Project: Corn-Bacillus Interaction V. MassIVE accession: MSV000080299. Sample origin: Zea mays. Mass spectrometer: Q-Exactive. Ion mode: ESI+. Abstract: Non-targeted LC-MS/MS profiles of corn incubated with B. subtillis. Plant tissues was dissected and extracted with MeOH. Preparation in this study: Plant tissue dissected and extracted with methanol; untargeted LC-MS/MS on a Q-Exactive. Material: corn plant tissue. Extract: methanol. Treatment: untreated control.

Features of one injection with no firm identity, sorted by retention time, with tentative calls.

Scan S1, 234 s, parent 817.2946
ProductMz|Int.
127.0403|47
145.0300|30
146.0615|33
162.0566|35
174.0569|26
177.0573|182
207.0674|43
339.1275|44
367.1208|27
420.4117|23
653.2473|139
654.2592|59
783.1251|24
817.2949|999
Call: Best ion formula, uncertain: C44H46N2NaO12+. This ion alone may not settle the call.
Annotated peaks: 817.2949: C44H46N2NaO12+ precursor; 207.0674: C14H9NO+•; 177.0573: C13H7N+•; 127.0403: C7H6NNa+•

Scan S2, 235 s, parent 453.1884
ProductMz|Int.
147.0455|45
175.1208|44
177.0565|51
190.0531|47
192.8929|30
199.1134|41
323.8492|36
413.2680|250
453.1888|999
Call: Best ion formula, uncertain: C24H30NaO7+. This ion alone may not settle the call.

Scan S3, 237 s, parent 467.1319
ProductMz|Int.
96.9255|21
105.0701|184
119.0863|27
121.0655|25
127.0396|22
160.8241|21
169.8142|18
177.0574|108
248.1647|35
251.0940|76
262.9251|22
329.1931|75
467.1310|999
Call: Composition C23H24NaO9+; not identified further. This ion alone may not settle the call.

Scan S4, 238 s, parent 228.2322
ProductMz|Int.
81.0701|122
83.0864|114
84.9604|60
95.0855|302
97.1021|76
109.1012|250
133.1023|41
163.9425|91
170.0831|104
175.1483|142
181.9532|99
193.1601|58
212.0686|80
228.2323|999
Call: Best ion formula, uncertain: C14H30NO+.
Annotated peaks: 228.2323: C14H30NO+ precursor; 109.1012: C8H13+; 97.1021: C7H13+; 95.0855: C7H11+; 83.0864: C6H11+; 81.0701: C6H9+

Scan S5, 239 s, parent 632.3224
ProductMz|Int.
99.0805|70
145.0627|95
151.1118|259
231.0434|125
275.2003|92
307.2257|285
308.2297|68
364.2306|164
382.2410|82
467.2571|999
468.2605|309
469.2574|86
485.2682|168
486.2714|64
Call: Best ion formula, uncertain: C29H50N3O10S+. A better scan would help confirm this.
Annotated peaks: 485.2682: C24H41N2O6S+; 467.2571: C24H39N2O5S+; 382.2410: C21H36NO3S+; 364.2306: C21H34NO2S+; 275.2003: C18H27O2+; 151.1118: C10H15O+; 99.0805: C6H11O+

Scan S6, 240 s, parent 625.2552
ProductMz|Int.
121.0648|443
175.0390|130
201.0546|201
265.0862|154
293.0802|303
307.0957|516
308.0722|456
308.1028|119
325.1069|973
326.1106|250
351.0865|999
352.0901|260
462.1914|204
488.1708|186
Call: [M+H]+ of C36H36N2O8; probably Grossamide or its isomer, COc1cc(C2Oc3c(OC)cc(C=CC(=O)NCCc4ccc(O)cc4)cc3C2C(=O)NCCc2ccc(O)cc2)ccc1O or a near isomer. Likely class: 2-arylbenzofuran flavonoids.
Structure candidates for C36H36N2O8 [M+H]+, most likely first: Grossamide or its isomer, COc1cc(C2Oc3c(OC)cc(C=CC(=O)NCCc4ccc(O)cc4)cc3C2C(=O)NCCc2ccc(O)cc2)ccc1O, p=0.36; COc1cc(C=C(C(=O)NCCc2ccc(O)cc2)C(=Cc2ccc(O)c(OC)c2)C(=O)NCCc2ccc(O)cc2)ccc1O, p=0.05; COc1cc(O)cc(C2Oc3c(OC)cc(C=CC(=O)NCCc4ccc(O)cc4)cc3C2C(=O)NCCc2ccc(O)cc2)c1, p=0.03; not listed, p=0.56
Annotated peaks: 488.1708: C28H26NO7+; 462.1914: C27H28NO6+; 351.0865: C20H15O6+; 325.1069: C19H17O5+; 307.0957: C19H15O4+; 293.0802: C18H13O4+; 265.0862: C17H13O3+; 201.0546: C12H9O3+; 175.0390: C10H7O3+; 121.0648: C8H9O+

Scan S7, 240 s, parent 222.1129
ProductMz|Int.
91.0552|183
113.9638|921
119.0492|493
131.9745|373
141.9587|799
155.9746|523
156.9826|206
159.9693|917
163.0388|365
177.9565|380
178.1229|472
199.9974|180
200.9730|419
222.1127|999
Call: Best ion formula, uncertain: C12H16NO3+. A better scan would help confirm this. Some main peaks are unassigned, so the spectrum may be mixed.

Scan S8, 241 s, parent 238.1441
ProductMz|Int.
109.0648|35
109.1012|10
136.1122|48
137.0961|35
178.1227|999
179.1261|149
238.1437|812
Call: C13H20NO3+; most likely C13H19NO3 as [M+H]+. No structure assigned.
Annotated peaks: 238.1437: C13H20NO3+ precursor; 178.1227: C11H16NO+ loss of C2H4O2; 136.1122: C9H14N+

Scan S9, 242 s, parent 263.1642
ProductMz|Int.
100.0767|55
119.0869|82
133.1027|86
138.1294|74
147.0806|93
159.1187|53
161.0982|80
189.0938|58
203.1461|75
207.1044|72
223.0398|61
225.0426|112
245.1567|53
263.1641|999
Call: Best ion formula, uncertain: C16H23O3+.

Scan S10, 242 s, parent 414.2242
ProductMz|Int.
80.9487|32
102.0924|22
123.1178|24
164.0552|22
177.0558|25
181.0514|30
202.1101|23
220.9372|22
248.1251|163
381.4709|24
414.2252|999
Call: Best ion formula, uncertain: C22H33NNaO5+. A better scan would help confirm this.
Structure candidates for C22H33NO5 [M+Na]+, most likely first: O=C(CC1CCC2(CC1)OOC1(O2)C2CC3CC(C2)CC1C3)N1CCOCC1, p=0.08; O=C(CC1CCCC2(C1)OOC1(O2)C2CC3CC(C2)CC1C3)N1CCOCC1, p=0.03; not listed, p=0.89
Annotated peaks: 414.2252: C22H33NNaO5+ precursor; 248.1251: C12H19NNaO3+; 181.0514: C12H7NO+•; 164.0552: C5H10NO5+; 123.1178: C9H15+

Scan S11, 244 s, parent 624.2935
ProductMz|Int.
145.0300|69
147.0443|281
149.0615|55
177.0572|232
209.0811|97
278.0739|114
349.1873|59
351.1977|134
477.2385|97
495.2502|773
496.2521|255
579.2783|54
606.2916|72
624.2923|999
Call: Best ion formula, uncertain: C28H47N3NaO9S+. Likely class: Carboxylic acids and derivatives. A better scan would help confirm this.
Annotated peaks: 624.2923: C28H47N3NaO9S+ precursor; 495.2502: C23H40N2NaO6S+; 209.0811: C11H13O4+; 147.0443: C9H7O2+; 145.0300: C4H10NaO2S+

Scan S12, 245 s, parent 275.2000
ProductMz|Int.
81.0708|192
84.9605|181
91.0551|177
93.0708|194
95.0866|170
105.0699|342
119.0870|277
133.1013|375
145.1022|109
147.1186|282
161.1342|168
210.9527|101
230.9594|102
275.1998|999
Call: Composition C18H27O2+; not identified further. A better scan would help confirm this.
Annotated peaks: 275.1998: C18H27O2+ precursor; 145.1022: C11H13+; 133.1013: C10H13+; 105.0699: C8H9+; 95.0866: C7H11+; 93.0708: C7H9+; 91.0551: C7H7+; 81.0708: C6H9+

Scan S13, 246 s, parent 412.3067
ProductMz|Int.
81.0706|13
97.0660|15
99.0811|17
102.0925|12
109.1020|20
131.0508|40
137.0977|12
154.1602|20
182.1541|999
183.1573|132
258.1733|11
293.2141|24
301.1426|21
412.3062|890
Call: Candidate ion formulas, none certain: C23H42NO5+ (score 0.56, explains 46%). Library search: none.

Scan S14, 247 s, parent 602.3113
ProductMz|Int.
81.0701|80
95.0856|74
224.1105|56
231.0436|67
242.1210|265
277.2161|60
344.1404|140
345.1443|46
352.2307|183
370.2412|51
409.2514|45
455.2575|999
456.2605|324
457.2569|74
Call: Best ion formula, uncertain: C28H48N3O9S+. This ion alone may not settle the call.
Annotated peaks: 455.2575: C23H39N2O5S+; 409.2514: C22H37N2O3S+; 370.2412: C20H36NO3S+; 352.2307: C20H34NO2S+; 344.1404: C15H24N2O5S+•; 277.2161: C18H29O2+; 242.1210: C12H20NO2S+; 224.1105: C12H18NOS+; 95.0856: C7H11+; 81.0701: C6H9+

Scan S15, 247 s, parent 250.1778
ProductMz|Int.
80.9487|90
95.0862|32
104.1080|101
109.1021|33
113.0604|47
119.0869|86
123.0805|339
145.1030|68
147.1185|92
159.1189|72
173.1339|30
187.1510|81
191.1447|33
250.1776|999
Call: Composition C13H25NNaO2+; not identified further. This ion alone may not settle the call.

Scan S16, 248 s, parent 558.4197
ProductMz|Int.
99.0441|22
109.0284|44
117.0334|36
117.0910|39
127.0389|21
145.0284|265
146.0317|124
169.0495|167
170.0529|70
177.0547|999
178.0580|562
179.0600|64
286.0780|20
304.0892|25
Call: [M+NH4]+ of C27H56O10; best candidate, uncertain: PPG (9), CC(O)COC(C)COC(C)COC(C)COC(C)COC(C)COC(C)COC(C)COC(C)CO.
Structure candidates for C27H56O10 [M+NH4]+, most likely first: PPG (9), CC(O)COC(C)COC(C)COC(C)COC(C)COC(C)COC(C)COC(C)COC(C)CO, p=0.53; not listed, p=0.47
Annotated peaks: 177.0547: C10H9O3+; 169.0495: C8H9O4+; 145.0284: C9H5O2+; 109.0284: C6H5O2+

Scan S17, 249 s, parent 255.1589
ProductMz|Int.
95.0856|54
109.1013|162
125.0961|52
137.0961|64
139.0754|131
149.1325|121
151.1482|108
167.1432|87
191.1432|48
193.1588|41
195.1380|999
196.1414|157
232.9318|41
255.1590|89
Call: C14H23O4+; most likely C14H22O4 as [M+H]+. No structure assigned.
Annotated peaks: 255.1590: C14H23O4+ precursor; 195.1380: C12H19O2+ loss of C2H4O2; 193.1588: C13H21O+ loss of CH2O3; 191.1432: C13H19O+ loss of CH2O2 + H2O; 167.1432: C11H19O+ loss of C3H4O3; 151.1482: C11H19+; 149.1325: C11H17+; 139.0754: C8H11O2+; 137.0961: C9H13O+; 125.0961: C8H13O+; 109.1013: C8H13+; 95.0856: C7H11+

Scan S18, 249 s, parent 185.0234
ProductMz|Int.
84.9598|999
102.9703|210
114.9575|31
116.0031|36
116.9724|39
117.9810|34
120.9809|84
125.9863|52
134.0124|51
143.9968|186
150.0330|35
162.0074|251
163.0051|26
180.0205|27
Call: Probably not a sample metabolite as such: calcium adduct ion, CaC5H9N2O3+.

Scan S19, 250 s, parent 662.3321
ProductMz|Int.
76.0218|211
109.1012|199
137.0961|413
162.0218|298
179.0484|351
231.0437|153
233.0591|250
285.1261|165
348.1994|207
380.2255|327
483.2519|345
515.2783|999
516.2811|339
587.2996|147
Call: Best ion formula, uncertain: C30H52N3O11S+.
Annotated peaks: 587.2996: C28H47N2O9S+ loss of C2H5NO2; 515.2783: C25H43N2O7S+; 483.2519: C24H39N2O6S+; 380.2255: C21H34NO3S+; 348.1994: C20H30NO2S+; 285.1261: C13H21N2O3S+; 162.0218: C5H8NO3S+; 137.0961: C9H13O+; 109.1012: C8H13+; 76.0218: C2H6NS+

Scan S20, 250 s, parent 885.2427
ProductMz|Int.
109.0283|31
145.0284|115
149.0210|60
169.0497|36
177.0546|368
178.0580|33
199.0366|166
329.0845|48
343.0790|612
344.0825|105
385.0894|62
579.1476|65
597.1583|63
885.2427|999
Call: Tentatively COc1cc(C=CC(=O)OCC2OC(COC(C)=O)(OC3OC(COC(C)=O)C(O)C(OC(C)=O)C3OC(C)=O)C(OC(=O)C=Cc3ccc(O)c(OC)c3)C2O)ccc1O or a related isomer (C40H46O21, [M+Na]+). Likely class: Carboxylic acids and derivatives.
Structure candidates for C40H46O21 [M+Na]+, most likely first: COc1cc(C=CC(=O)OCC2OC(COC(C)=O)(OC3OC(COC(C)=O)C(OC(C)=O)C(O)C3OC(C)=O)C(OC(=O)C=Cc3ccc(O)c(OC)c3)C2O)ccc1O, p=0.30; COc1cc(C=CC(=O)OCC2OC(COC(C)=O)(OC3OC(COC(C)=O)C(O)C(OC(C)=O)C3OC(C)=O)C(OC(=O)C=Cc3ccc(O)c(OC)c3)C2O)ccc1O, p=0.19; COc1cc(C=CC(=O)OCC2OC(COC(C)=O)(OC3OC(COC(C)=O)C(OC(C)=O)C(OC(C)=O)C3O)C(OC(=O)C=Cc3ccc(O)c(OC)c3)C2O)ccc1O, p=0.12; COc1cc(C=CC(=O)OCC2OC(CO)(OC3OC(COC(C)=O)C(OC(C)=O)C(OC(C)=O)C3OC(C)=O)C(OC(=O)C=Cc3ccc(O)c(OC)c3)C2O)ccc1O, p=0.06; not listed, p=0.33
Annotated peaks: 885.2427: C40H46NaO21+ precursor; 385.0894: C18H18NaO8+; 343.0790: C16H16NaO7+; 329.0845: C12H18NaO9+; 199.0366: C10H8NaO3+; 177.0546: C10H9O3+; 169.0497: C8H9O4+; 149.0210: C6H6NaO3+; 145.0284: C9H5O2+; 109.0283: C6H5O2+

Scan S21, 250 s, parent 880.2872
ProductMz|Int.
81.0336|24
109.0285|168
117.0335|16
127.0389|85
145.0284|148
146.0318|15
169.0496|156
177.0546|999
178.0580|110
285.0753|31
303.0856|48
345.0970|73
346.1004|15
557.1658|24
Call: Tentatively COc1cc(C=CC(=O)OCC2OC(COC(C)=O)(OC3OC(COC(C)=O)C(O)C(OC(C)=O)C3OC(C)=O)C(OC(=O)C=Cc3ccc(O)c(OC)c3)C2O)ccc1O or a related isomer (C40H46O21, [M+NH4]+). Likely class: Carboxylic acids and derivatives.
Structure candidates for C40H46O21 [M+NH4]+, most likely first: COc1cc(C=CC(=O)OCC2OC(COC(C)=O)(OC3OC(COC(C)=O)C(OC(C)=O)C(O)C3OC(C)=O)C(OC(=O)C=Cc3ccc(O)c(OC)c3)C2O)ccc1O, p=0.30; COc1cc(C=CC(=O)OCC2OC(COC(C)=O)(OC3OC(COC(C)=O)C(O)C(OC(C)=O)C3OC(C)=O)C(OC(=O)C=Cc3ccc(O)c(OC)c3)C2O)ccc1O, p=0.19; COc1cc(C=CC(=O)OCC2OC(COC(C)=O)(OC3OC(COC(C)=O)C(OC(C)=O)C(OC(C)=O)C3O)C(OC(=O)C=Cc3ccc(O)c(OC)c3)C2O)ccc1O, p=0.09; not listed, p=0.42
Annotated peaks: 345.0970: C18H17O7+; 303.0856: C16H15O6+; 177.0546: C10H9O3+; 169.0496: C8H9O4+; 145.0284: C9H5O2+; 127.0389: C6H7O3+; 109.0285: C6H5O2+

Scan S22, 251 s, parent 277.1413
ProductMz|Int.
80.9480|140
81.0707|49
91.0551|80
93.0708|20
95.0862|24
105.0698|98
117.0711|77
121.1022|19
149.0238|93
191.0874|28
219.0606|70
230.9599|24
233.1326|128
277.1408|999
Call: By mass alone: 105.0698 C8H9+, 95.0862 C7H11+, 81.0707 C6H9+. Formula: undetermined. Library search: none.

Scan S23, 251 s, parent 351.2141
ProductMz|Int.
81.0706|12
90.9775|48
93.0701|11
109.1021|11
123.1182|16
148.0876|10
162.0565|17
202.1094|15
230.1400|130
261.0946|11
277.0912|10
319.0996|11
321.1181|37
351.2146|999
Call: Best ion formula, uncertain: C18H32NaO5+. The call may need more than this one scan.

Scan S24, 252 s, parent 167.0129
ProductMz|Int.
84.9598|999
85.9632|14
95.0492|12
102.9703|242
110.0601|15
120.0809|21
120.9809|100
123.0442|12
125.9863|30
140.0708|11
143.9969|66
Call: Likely inorganic or metal-containing ion.

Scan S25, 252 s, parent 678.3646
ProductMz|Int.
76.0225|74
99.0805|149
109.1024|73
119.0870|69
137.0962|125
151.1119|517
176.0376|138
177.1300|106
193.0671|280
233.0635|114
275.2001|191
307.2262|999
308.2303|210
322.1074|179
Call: By mass alone: 151.1119 C10H15O+, 137.0962 C9H13O+, 99.0805 C6H11O+. Formula: undetermined. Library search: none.

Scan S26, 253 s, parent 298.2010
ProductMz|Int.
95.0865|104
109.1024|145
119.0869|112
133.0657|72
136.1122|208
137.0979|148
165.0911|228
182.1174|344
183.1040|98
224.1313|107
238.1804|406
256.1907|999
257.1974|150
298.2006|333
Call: Best ion formula, uncertain: C16H28NO4+.
Annotated peaks: 298.2006: C16H28NO4+ precursor; 256.1907: C14H26NO3+ loss of C2H2O; 238.1804: C14H24NO2+ loss of C2H4O2; 182.1174: C10H16NO2+; 165.0911: C10H13O2+; 136.1122: C9H14N+; 133.0657: C9H9O+; 95.0865: C7H11+

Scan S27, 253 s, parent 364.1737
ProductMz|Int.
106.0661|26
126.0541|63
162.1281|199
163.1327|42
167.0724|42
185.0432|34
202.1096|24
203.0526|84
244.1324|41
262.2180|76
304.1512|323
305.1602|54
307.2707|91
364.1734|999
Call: Best ion formula, uncertain: C17H27NNaO6+. A better scan would help confirm this.
Annotated peaks: 364.1734: C17H27NNaO6+ precursor; 305.1602: C15H24NNaO4+•; 304.1512: C15H23NNaO4+ loss of C2H4O2; 244.1324: C15H18NO2+; 203.0526: C6H12NaO6+; 167.0724: C12H9N+•; 162.1281: C11H16N+; 126.0541: C6H8NO2+; 106.0661: C7H8N+

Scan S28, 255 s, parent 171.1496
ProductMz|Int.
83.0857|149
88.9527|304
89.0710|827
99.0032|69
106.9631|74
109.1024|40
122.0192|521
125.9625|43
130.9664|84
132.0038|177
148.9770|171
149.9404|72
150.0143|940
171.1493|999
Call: Best ion formula, uncertain: C9H19N2O+. The call may need more than this one scan. Some main peaks are unassigned, so the spectrum may be mixed.

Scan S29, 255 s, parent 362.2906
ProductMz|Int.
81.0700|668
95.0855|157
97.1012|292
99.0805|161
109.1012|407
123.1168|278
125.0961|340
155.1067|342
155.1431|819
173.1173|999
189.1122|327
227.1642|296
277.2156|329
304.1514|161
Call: A weak lead: FA 19:1;O3, C19H36O5, [M+NH4]+.
Annotated peaks: 277.2156: C18H29O2+ loss of CH11NO3; 189.1122: C9H17O4+; 173.1173: C9H17O3+; 155.1431: C10H19O+; 155.1067: C9H15O2+; 125.0961: C8H13O+; 123.1168: C9H15+; 109.1012: C8H13+; 99.0805: C6H11O+; 97.1012: C7H13+; 95.0855: C7H11+; 81.0700: C6H9+
